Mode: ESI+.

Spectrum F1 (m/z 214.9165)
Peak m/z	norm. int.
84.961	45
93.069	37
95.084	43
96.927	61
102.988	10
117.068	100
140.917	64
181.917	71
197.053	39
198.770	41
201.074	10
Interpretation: Likely inorganic or metal-containing ion. This scan alone may not settle the call. Confidence 0.77. Observed at 6.9 min.

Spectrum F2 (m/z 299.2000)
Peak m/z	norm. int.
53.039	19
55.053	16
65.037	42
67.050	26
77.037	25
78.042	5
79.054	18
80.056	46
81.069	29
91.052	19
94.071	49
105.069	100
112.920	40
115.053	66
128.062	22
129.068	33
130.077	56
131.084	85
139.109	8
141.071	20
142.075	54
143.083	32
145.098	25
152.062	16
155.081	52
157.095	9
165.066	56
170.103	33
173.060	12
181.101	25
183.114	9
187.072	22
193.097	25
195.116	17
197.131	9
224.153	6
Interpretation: Composition C20H27O2+; not identified further. Observed at 6.8 min.

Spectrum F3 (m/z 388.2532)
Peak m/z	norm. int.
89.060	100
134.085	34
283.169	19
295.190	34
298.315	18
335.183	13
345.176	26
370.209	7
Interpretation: Tentative composition C16H38NO9+. This scan alone may not settle the call. Some main peaks are unassigned, so the spectrum may be mixed. Observed at 6.9 min.

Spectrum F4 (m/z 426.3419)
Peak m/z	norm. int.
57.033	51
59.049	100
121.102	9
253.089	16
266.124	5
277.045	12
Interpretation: C21H48NO7+; most likely C21H44O7 as [M+NH4]+. No structure assigned. This scan alone may not settle the call. Confidence 0.92. Observed at 6.8 min.
Chance of each structure for C21H44O7 [M+NH4]+: CC(O)COC(C)COC(C)COC(C)COC(C)COC(C)COC(C)C (in silico): 0.09; CC(C)OC(C)COC(C)COC(C)COC(C)COC(C)COC(C)CO: 0.04; none of these: 0.87

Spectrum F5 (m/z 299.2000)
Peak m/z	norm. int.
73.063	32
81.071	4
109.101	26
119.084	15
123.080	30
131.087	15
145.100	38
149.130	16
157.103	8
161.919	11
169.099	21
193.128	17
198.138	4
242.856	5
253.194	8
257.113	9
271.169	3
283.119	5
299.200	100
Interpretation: Precursor loses CH2O2 to 253.194. Composition C20H27O2+; not identified further. Observed at 6.9 min.

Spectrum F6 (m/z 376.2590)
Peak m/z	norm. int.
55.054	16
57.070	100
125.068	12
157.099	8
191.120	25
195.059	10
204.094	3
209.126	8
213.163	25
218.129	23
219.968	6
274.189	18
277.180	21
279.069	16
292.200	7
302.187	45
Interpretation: C21H34N3O3+; most likely C21H33N3O3 as [M+H]+. No structure assigned. This scan alone may not settle the call. Confidence 0.77. Observed at 6.9 min.
Chance of each structure for C21H33N3O3 [M+H]+: CC(C)(C)C(=O)Nc1cc(NC(=O)C(C)(C)C)cc(NC(=O)C(C)(C)C)c1: 0.19; none of these: 0.81

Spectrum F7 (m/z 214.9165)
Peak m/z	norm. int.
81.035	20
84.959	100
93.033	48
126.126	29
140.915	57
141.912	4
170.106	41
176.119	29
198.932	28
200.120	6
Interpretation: Likely inorganic or metal-containing ion. This scan alone may not settle the call. Confidence 0.76. Observed at 6.9 min.

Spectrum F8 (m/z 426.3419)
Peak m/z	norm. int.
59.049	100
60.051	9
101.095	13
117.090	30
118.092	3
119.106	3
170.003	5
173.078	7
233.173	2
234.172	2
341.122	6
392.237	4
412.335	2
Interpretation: C21H48NO7+; most likely C21H44O7 as [M+NH4]+. No structure assigned. Likely class: Organooxygen compounds. This scan alone may not settle the call. Confidence 0.92. Observed at 6.9 min.
Chance of each structure for C21H44O7 [M+NH4]+: CC(O)COC(C)COC(C)COC(C)COC(C)COC(C)COC(C)C (in silico): 0.09; CC(C)OC(C)COC(C)COC(C)COC(C)COC(C)COC(C)CO: 0.04; none of these: 0.87

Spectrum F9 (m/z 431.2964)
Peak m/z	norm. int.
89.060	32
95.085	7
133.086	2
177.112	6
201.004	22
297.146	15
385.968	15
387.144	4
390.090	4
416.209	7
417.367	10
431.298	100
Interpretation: Composition C21H44NaO7+; not identified further. This ion alone may not settle the call. Observed at 6.9 min.

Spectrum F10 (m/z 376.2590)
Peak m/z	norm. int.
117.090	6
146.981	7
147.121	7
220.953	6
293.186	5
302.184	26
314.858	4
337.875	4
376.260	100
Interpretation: Tentative composition C21H34N3O3+. This scan alone may not settle the call. Observed at 6.9 min.

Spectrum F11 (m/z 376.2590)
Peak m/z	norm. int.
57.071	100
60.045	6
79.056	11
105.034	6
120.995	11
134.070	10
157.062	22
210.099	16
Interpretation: Tentative composition C21H34N3O3+. This scan alone may not settle the call. Observed at 6.9 min.

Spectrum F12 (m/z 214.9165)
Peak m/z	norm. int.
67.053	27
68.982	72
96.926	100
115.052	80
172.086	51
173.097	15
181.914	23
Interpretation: Likely inorganic or metal-containing ion. This scan alone may not settle the call. Confidence 0.72. Observed at 6.9 min.

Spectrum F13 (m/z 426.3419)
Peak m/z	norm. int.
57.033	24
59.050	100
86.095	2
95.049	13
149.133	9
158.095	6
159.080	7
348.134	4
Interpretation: C21H48NO7+; most likely C21H44O7 as [M+NH4]+. No structure assigned. Likely class: Organooxygen compounds. This scan alone may not settle the call. Confidence 0.92. Observed at 6.9 min.
Chance of each structure for C21H44O7 [M+NH4]+: CC(O)COC(C)COC(C)COC(C)COC(C)COC(C)COC(C)C (in silico): 0.09; CC(C)OC(C)COC(C)COC(C)COC(C)COC(C)COC(C)CO: 0.04; none of these: 0.87

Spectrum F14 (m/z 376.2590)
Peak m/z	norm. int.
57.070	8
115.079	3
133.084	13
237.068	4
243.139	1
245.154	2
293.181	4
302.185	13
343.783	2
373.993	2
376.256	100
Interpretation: C21H34N3O3+; most likely C21H33N3O3 as [M+H]+. No structure assigned. This scan alone may not settle the call. Confidence 0.77. Observed at 6.9 min.
Chance of each structure for C21H33N3O3 [M+H]+: CC(C)(C)C(=O)Nc1cc(NC(=O)C(C)(C)C)cc(NC(=O)C(C)(C)C)c1: 0.19; none of these: 0.81

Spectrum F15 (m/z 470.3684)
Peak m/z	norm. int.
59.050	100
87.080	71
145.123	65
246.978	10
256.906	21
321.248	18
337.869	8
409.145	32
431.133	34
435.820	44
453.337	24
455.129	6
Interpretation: By mass alone: 145.123 C8H17O2+, 59.050 C3H7O+. Formula candidates: C27H52NO3S+ 0.13. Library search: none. Observed at 6.8 min.

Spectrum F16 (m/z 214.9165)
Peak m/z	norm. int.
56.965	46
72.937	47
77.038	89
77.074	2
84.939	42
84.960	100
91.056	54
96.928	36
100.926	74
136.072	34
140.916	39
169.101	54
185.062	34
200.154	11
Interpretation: Likely inorganic or metal-containing ion. This scan alone may not settle the call. Confidence 0.77. Observed at 6.9 min.

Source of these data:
Acquired on: 6545 Q-TOF LC/MS
Run type: blank
Dataset: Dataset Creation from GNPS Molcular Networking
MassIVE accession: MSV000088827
